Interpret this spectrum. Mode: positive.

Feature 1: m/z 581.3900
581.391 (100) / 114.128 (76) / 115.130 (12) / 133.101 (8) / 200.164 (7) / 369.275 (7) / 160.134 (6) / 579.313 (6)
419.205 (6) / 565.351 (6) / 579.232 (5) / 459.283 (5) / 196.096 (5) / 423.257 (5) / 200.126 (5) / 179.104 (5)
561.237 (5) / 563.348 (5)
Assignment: Fragments with one fitting formula: 133.101 C10H13+, 114.128 C7H16N+. It comes off at 174 s.

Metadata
Source: Cyanobacteria
MS platform: maXis
Study: Cyanobacteria Plate 32 33 34
Accession: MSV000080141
